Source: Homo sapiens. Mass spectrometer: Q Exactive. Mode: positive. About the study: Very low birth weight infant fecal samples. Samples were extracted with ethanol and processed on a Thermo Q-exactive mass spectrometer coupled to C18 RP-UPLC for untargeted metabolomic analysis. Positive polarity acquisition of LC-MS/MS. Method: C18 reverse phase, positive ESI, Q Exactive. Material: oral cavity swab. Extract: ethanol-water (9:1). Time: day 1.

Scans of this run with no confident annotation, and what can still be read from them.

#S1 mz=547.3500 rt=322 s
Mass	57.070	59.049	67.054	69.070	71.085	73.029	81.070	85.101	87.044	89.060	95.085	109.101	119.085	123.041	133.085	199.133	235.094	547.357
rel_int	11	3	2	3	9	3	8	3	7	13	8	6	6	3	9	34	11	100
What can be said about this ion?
By mass alone: 119.085 C9H11+, 109.101 C8H13+, 95.085 C7H11+, 89.060 C4H9O2+, 87.044 C4H7O2+, 85.101 C6H13+, 81.070 C6H9+, 73.029 C3H5O2+, 71.085 C5H11+, 69.070 C5H9+, 67.054 C5H7+, 59.049 C3H7O+, 57.070 C4H9+. Tentative formulas, best first: C27H52N2O7P+ (97% of fragment height). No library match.

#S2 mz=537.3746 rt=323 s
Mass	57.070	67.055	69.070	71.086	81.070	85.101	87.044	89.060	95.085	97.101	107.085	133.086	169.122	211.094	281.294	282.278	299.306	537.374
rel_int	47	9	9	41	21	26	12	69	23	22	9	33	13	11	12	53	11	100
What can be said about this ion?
Ion formula probably C29H54NaO7+.
Assigned peaks: 57.070 C4H9+; 67.055 C5H7+; 69.070 C5H9+; 71.086 C5H11+; 81.070 C6H9+; 85.101 C6H13+; 87.044 C4H7O2+; 95.085 C7H11+; 97.101 C7H13+; 107.085 C8H11+; 169.122 C10H17O2+; 211.094 C9H16NaO4+; 537.374 C29H54NaO7+ (precursor)

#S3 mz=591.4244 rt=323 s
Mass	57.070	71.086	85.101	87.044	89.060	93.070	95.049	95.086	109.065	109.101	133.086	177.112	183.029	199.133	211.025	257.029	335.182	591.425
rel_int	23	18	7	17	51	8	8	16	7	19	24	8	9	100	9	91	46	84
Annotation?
Ion formula probably C35H59O7+. This scan alone may not settle the call.
Assigned peaks: 57.070 C4H9+; 71.086 C5H11+; 85.101 C6H13+; 87.044 C4H7O2+; 93.070 C7H9+; 95.049 C6H7O+; 95.086 C7H11+; 109.065 C7H9O+; 109.101 C8H13+; 183.029 C8H7O5+; 199.133 C11H19O3+; 591.425 C35H59O7+ (precursor)
Candidates for C35H58O7 [M+H]+, with the chance of each: CCC(CCC(C)C1CCC2C3C(=O)C=C4CC(OC5OC(CO)C(O)C(O)C5O)CCC4(C)C3CCC12C)C(C)C, p=0.31; not listed, p=0.69

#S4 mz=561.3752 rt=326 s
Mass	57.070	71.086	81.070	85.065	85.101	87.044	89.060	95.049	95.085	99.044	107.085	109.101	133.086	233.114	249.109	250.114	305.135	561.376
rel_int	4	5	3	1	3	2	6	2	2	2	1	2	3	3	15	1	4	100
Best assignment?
Likely formula C31H54O7 ([M+Na]+, ion C31H54NaO7+). Class: Glycerolipids. Another ion of the same compound would help confirm this.
Assigned peaks: 57.070 C4H9+; 71.086 C5H11+; 81.070 C6H9+; 85.065 C5H9O+; 85.101 C6H13+; 87.044 C4H7O2+; 95.049 C6H7O+; 95.085 C7H11+; 99.044 C5H7O2+; 107.085 C8H11+; 109.101 C8H13+; 233.114 C12H18NaO3+; 249.109 C12H18NaO4+; 305.135 C15H22NaO5+; 561.376 C31H54NaO7+ (precursor)

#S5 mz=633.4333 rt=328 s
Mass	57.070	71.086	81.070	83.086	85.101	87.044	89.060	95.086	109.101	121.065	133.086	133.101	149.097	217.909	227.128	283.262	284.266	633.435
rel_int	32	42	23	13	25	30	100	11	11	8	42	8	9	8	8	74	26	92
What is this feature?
Tentatively CCCCCCCCCCCCCCCCOCCOCCOCCOCCOCCOCCOCCOCCO or a related isomer (C32H66O9, [M+K]+). Another ion of the same compound would help confirm this.
Assigned peaks: 57.070 C4H9+; 71.086 C5H11+; 81.070 C6H9+; 83.086 C6H11+; 85.101 C6H13+; 87.044 C4H7O2+; 95.086 C7H11+; 109.101 C8H13+; 121.065 C8H9O+; 227.128 C12H19O4+; 283.262 C18H35O2+; 633.435 C32H66KO9+ (precursor)

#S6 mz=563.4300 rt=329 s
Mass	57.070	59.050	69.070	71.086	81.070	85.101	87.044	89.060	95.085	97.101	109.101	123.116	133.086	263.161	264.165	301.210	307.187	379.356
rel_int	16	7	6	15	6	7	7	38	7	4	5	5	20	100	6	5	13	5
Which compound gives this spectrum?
By mass alone: 95.085 C7H11+, 89.060 C4H9O2+, 87.044 C4H7O2+, 85.101 C6H13+, 81.070 C6H9+, 71.086 C5H11+, 69.070 C5H9+, 59.050 C3H7O+, 57.070 C4H9+. Formula: undetermined. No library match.

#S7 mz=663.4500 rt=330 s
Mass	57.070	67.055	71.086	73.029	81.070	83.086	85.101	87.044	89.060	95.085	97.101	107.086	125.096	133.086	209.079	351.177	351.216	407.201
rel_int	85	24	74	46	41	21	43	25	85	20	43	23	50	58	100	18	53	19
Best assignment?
By mass alone: 107.086 C8H11+, 97.101 C7H13+, 95.085 C7H11+, 89.060 C4H9O2+, 87.044 C4H7O2+, 85.101 C6H13+, 83.086 C6H11+, 81.070 C6H9+, 73.029 C3H5O2+, 71.086 C5H11+, 67.055 C5H7+, 57.070 C4H9+. Formula: undetermined. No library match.

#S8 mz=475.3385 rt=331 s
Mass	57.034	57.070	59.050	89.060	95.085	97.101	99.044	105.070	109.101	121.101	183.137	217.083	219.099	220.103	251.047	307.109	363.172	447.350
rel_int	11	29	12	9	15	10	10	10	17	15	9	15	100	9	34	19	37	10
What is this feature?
By mass alone: 109.101 C8H13+, 105.070 C8H9+, 97.101 C7H13+, 95.085 C7H11+, 89.060 C4H9O2+, 59.050 C3H7O+, 57.070 C4H9+, 57.034 C3H5O+. Formula: undetermined. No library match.

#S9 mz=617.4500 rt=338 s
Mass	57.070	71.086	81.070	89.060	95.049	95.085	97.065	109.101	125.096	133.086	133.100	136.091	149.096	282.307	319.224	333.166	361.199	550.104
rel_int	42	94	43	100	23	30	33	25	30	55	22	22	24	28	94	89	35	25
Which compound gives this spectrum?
By mass alone: 109.101 C8H13+, 97.065 C6H9O+, 95.085 C7H11+, 89.060 C4H9O2+, 81.070 C6H9+, 71.086 C5H11+, 57.070 C4H9+. Formula: undetermined. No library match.

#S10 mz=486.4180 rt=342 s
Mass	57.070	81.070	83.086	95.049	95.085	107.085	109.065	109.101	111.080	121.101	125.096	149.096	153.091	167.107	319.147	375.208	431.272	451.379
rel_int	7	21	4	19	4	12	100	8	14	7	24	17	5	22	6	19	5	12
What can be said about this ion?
Ion formula probably C28H56NO5+.
Assigned peaks: 57.070 C4H9+; 81.070 C6H9+; 83.086 C6H11+; 95.049 C6H7O+; 95.085 C7H11+; 107.085 C8H11+; 109.065 C7H9O+; 109.101 C8H13+; 111.080 C7H11O+; 153.091 C9H13O2+; 167.107 C10H15O2+; 451.379 C28H51O4+ loss of H2O + NH3

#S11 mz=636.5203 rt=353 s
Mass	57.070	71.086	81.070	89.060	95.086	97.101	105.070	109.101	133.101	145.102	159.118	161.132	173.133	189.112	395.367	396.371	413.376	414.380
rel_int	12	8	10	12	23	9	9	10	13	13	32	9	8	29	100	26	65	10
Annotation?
Ion formula probably C38H70NO6+.
Assigned peaks: 57.070 C4H9+; 71.086 C5H11+; 81.070 C6H9+; 95.086 C7H11+; 97.101 C7H13+; 105.070 C8H9+; 109.101 C8H13+; 145.102 C11H13+; 159.118 C12H15+; 161.132 C12H17+; 173.133 C13H17+; 189.112 C9H17O4+; 413.376 C29H49O+

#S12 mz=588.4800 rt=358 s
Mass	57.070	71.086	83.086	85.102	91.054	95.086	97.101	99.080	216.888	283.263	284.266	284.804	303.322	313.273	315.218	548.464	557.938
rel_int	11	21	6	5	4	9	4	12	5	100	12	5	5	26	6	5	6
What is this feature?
By mass alone: 95.086 C7H11+, 83.086 C6H11+, 71.086 C5H11+, 57.070 C4H9+. Tentative formulas, best first: C33H66NO7+ (77% of fragment height). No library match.

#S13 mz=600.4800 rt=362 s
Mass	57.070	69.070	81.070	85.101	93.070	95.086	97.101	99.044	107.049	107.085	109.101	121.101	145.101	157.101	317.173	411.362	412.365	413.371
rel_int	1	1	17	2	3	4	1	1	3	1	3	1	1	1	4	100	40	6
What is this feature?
Ion formula probably C34H66NO7+. This scan alone may not settle the call. Some main peaks are unassigned, so the spectrum may be mixed.

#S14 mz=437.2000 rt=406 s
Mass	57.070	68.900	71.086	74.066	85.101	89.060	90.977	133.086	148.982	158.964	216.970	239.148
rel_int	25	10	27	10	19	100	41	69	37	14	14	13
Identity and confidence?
By mass alone: 89.060 C4H9O2+, 85.101 C6H13+, 71.086 C5H11+, 57.070 C4H9+. Formula: undetermined. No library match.
